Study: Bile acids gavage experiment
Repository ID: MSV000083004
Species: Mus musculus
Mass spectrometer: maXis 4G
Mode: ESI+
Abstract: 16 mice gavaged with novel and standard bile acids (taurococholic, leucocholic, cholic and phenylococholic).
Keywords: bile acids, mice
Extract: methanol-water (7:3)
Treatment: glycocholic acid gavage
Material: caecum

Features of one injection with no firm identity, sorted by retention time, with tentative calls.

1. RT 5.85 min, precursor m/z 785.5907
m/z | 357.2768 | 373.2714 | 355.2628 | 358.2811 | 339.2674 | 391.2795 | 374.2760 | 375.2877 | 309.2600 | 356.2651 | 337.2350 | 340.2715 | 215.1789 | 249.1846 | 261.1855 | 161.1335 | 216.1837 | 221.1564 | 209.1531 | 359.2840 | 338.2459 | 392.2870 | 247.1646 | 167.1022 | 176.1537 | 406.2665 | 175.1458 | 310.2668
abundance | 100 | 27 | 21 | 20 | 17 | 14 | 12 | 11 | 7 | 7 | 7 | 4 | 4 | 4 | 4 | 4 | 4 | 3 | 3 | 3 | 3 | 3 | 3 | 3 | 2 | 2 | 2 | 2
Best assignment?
Ion formula C48H81O8+; adduct and structure open. A better scan would help confirm this.

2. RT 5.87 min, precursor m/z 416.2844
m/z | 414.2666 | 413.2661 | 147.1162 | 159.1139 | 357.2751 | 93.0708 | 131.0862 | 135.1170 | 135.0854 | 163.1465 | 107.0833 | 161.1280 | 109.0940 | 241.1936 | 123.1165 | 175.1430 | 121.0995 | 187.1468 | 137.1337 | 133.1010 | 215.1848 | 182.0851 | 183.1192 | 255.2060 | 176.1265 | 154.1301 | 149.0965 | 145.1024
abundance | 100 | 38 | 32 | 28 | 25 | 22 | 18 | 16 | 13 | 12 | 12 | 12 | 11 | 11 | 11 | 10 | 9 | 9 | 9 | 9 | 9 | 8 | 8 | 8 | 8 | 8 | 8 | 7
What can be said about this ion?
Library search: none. Formula: undetermined. Small ions: 145.1024 C11H13+, 137.1337 C10H17+, 135.1170 C10H15+, 133.1010 C10H13+, 131.0862 C10H11+, 123.1165 C9H15+, 93.0708 C7H9+.

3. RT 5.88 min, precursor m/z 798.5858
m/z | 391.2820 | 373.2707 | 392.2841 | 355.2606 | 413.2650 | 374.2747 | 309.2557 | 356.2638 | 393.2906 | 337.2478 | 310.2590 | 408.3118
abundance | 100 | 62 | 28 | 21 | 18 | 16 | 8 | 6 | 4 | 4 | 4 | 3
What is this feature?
Ion formula C48H80NO8+; adduct and structure open. This ion alone may not settle the call.

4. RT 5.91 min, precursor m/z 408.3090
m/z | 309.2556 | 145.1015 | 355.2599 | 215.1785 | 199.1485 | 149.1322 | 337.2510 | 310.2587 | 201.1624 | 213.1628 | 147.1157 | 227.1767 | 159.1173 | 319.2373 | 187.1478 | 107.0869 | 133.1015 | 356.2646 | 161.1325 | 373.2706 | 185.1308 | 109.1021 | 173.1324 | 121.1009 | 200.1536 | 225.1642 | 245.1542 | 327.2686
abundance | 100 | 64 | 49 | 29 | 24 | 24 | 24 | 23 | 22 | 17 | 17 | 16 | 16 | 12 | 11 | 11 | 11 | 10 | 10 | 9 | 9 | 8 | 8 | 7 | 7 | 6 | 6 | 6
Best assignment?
Ion formula C24H42NO4+; adduct and structure open. A better scan would help confirm this.

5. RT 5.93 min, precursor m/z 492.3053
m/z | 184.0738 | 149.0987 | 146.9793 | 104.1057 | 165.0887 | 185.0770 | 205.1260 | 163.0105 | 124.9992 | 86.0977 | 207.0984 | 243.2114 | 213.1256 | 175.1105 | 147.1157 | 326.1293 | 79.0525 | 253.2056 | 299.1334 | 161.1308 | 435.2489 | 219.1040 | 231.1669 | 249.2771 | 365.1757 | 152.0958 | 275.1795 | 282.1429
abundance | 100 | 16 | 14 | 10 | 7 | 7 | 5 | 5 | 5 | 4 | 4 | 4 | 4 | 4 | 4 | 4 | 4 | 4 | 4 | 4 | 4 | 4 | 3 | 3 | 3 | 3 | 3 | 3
ion | C5H15NO4P+ | - | - | - | - | - | - | - | C2H6O4P+ | - | - | C18H27+ | - | - | - | - | - | - | - | - | - | - | - | - | - | - | - | -
Identity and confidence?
C24H47NO7P+; most likely C24H46NO7P as [M+H]+. No structure assigned. Class: Glycerophospholipids. Estimated probability 0.76.

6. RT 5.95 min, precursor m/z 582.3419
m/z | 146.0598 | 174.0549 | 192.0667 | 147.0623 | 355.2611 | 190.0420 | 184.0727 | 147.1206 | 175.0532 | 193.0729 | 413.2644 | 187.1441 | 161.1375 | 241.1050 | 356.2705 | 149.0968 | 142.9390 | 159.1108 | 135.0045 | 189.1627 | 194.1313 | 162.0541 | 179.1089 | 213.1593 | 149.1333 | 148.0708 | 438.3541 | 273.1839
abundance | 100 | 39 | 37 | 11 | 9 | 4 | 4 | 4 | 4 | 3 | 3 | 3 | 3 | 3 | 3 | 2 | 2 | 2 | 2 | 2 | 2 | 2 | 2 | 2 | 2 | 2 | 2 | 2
ion | C9H8NO+ | C10H8NO2+ | C10H10NO3+ | - | - | - | - | - | - | - | - | - | - | - | - | - | - | - | - | - | - | - | - | - | - | - | - | -
Identity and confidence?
Ion formula probably C34H48NO7+. Estimated probability 0.51.

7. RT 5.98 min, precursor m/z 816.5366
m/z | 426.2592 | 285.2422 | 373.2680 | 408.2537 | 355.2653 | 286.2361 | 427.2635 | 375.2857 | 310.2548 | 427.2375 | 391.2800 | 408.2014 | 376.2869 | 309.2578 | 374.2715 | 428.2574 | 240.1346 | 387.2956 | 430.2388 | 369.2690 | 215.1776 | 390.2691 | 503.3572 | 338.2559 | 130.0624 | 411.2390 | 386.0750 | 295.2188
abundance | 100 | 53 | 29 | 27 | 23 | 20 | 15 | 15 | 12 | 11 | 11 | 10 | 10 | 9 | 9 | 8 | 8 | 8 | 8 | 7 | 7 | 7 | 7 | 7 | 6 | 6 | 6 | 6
ion | - | C17H33O3+ | - | - | C24H35O2+ | - | - | C22H40NaO3+ | C22H32N+ | - | C22H40NaO4+ | - | C23H38NO3+ | - | - | - | - | - | - | - | - | - | - | C16H36NO6+ | C7H9NNa+ | C22H35O7+ | - | -
What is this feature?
Ion formula probably C48H75NNaO8+. This ion alone may not settle the call. Estimated probability 0.52.

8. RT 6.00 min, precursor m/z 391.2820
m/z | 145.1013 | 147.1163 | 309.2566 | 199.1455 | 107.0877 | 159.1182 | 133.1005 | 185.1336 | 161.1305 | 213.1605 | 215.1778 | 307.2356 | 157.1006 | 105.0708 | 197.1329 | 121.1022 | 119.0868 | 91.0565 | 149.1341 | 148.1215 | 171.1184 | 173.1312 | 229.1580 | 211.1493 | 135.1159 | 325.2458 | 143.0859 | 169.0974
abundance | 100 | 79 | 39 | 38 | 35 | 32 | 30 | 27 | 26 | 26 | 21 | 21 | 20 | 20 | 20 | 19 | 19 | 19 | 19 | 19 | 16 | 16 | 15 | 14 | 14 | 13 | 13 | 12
ion | C11H13+ | C11H15+ | C23H33+ | - | - | - | C10H13+ | C14H17+ | - | - | - | - | C12H13+ | C8H9+ | C15H17+ | C9H13+ | C9H11+ | - | - | - | - | - | C16H21O+ | C16H19+ | - | - | C11H11+ | -
What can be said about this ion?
Likely 12-Ketolithocholic acid, CC(CCC(=O)O)C1CCC2C3CCC4CC(O)CCC4(C)C3CC(=O)C12C or a close isomer (C24H38O4, [M+H]+). Class: Steroids and steroid derivatives. Estimated probability 0.86.
Ranked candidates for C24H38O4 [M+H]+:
  0.49 12-Ketolithocholic acid, CC(CCC(=O)O)C1CCC2C3CCC4CC(O)CCC4(C)C3CC(=O)C12C
  0.04 7beta-Hydroxy-12-oxo-5beta-cholan-24-oic Acid, CC(CCC(=O)O)C1CCC2C3C(O)CC4CCCCC4(C)C3CC(=O)C12C
  0.47 none of these

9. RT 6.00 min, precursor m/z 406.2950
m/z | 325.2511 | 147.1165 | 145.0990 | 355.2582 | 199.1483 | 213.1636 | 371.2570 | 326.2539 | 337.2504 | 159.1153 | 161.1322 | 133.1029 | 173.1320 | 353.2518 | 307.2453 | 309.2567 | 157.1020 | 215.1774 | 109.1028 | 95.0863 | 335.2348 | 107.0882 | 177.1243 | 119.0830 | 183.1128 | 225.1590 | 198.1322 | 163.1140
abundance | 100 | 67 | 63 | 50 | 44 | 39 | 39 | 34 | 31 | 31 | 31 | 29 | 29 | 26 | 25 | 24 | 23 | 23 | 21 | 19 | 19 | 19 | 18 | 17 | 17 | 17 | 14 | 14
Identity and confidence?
C24H40NO4+; most likely C24H36O4 as [M+NH4]+. No structure assigned.

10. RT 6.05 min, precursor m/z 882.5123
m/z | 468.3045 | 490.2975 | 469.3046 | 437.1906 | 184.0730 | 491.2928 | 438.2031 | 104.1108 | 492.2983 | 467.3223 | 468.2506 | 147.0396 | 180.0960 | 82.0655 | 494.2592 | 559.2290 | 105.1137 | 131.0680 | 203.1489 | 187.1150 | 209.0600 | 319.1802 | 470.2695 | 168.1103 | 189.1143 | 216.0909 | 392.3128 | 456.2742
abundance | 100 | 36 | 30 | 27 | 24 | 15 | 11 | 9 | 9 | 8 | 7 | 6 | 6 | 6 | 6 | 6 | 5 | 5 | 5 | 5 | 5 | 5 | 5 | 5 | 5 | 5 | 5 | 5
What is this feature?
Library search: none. Formula: undetermined. Small ions: 105.1137 C3H13N4+, 82.0655 C5H8N+.

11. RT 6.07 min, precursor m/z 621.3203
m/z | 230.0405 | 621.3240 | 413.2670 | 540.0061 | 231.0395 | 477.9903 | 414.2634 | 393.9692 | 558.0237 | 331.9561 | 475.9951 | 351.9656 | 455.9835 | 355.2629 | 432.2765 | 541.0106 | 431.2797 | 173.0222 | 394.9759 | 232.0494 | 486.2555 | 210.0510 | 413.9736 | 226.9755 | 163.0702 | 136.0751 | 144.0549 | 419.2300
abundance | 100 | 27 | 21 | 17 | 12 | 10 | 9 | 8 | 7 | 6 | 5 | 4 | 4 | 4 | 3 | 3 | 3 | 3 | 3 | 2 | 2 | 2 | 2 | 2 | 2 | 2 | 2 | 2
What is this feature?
Ion formula probably C31H50NaO11+. Estimated probability 0.57.

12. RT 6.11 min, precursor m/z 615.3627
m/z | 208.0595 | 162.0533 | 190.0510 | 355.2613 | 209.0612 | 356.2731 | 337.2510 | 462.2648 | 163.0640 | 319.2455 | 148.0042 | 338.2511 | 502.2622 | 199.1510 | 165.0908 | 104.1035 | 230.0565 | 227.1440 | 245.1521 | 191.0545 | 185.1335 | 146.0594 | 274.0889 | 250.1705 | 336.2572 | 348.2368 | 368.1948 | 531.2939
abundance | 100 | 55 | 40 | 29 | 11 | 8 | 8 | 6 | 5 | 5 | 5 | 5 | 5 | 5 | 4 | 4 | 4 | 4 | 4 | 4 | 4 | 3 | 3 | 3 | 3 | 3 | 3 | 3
ion | C10H10NO4+ | - | C10H8NO3+ | C19H35N2O4+ | - | - | - | - | - | - | - | - | C31H36NO5+ | - | C10H13O2+ | - | - | C16H19O+ | - | - | - | - | - | - | - | - | - | -
Best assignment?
Ion formula probably C34H51N2O8+. Class: Steroids and steroid derivatives. Estimated probability 0.65.

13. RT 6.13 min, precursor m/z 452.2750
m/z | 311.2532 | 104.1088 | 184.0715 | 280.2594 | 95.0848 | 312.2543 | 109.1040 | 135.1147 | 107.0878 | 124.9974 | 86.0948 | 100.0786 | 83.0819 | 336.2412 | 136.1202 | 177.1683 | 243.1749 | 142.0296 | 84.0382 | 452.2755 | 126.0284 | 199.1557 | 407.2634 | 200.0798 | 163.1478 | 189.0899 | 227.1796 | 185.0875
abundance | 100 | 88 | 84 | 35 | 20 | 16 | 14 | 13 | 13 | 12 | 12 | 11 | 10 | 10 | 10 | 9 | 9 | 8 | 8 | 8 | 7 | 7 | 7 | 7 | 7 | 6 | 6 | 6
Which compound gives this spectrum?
Ion formula C21H43NO7P+; adduct and structure open. A better scan would help confirm this.

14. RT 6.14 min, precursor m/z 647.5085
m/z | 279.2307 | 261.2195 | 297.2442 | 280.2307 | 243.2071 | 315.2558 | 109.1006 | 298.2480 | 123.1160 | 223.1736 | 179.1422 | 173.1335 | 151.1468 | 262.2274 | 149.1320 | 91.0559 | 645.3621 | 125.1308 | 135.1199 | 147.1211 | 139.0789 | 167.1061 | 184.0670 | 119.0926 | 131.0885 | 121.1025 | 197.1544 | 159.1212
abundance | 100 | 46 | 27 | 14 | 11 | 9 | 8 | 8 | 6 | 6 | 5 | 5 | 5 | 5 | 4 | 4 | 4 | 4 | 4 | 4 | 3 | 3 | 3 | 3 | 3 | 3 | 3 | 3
ion | C18H31O2+ | - | C18H33O3+ | - | - | - | C8H13+ | - | C9H15+ | - | C12H19O+ | C13H17+ | - | - | C11H17+ | - | - | - | - | - | - | - | - | - | - | - | - | -
Which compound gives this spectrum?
Ion formula probably C36H71O9+. A better scan would help confirm this. Estimated probability 0.85.
Ranked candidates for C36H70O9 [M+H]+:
  0.15 O=C(O)CCCCCCCC(O)C(O)CCCCCCCCOC(=O)CCCCCCCC(O)C(O)CCCCCCCCO
  0.85 none of these

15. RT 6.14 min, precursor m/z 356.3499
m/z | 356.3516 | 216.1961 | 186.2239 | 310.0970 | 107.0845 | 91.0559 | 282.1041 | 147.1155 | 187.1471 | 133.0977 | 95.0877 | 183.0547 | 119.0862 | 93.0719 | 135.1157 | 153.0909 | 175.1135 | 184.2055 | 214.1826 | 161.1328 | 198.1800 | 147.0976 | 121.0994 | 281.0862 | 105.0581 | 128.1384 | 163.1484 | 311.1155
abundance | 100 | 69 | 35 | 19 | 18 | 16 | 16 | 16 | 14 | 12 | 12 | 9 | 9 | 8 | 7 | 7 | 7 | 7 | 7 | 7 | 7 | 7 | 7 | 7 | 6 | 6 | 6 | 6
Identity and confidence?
Ion formula probably C22H46NO2+. A better scan would help confirm this.

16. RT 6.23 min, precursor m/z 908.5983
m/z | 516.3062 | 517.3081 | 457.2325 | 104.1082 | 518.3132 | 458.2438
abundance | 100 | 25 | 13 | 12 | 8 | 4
ion | - | - | - | C5H14NO+ | - | -
Best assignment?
Ion formula probably C50H87NO11P+. A better scan would help confirm this. Estimated probability 0.68.

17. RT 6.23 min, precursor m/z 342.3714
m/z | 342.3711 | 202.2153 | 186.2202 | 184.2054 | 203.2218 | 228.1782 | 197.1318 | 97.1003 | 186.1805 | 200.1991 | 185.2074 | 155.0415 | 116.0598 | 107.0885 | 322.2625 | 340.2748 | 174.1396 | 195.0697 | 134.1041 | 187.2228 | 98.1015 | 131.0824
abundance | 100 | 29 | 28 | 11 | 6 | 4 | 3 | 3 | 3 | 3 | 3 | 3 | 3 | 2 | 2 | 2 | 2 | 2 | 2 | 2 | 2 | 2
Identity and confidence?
Ion formula C22H48NO+; adduct and structure open. A better scan would help confirm this.

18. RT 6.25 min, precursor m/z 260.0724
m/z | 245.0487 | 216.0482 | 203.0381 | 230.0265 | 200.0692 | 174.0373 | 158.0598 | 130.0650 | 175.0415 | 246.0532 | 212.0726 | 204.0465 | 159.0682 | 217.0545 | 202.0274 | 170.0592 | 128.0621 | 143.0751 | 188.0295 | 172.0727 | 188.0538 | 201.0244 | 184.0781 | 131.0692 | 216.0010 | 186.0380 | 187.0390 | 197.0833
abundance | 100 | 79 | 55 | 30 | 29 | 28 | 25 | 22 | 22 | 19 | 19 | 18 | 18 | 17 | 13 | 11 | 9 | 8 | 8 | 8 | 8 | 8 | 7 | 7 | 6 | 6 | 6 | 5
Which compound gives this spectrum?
C14H14NO2S+; most likely C14H13NO2S as [M+H]+. No structure assigned.

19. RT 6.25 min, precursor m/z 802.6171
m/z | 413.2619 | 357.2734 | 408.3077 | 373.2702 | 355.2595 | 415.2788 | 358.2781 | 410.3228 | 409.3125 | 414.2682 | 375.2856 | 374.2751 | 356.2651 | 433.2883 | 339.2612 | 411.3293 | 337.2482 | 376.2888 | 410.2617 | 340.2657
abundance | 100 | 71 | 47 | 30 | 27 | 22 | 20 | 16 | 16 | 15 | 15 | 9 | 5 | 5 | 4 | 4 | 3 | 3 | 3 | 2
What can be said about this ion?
Ion formula C48H84NO8+; adduct and structure open. This ion alone may not settle the call. Much of the strong signal is not assigned to this ion.
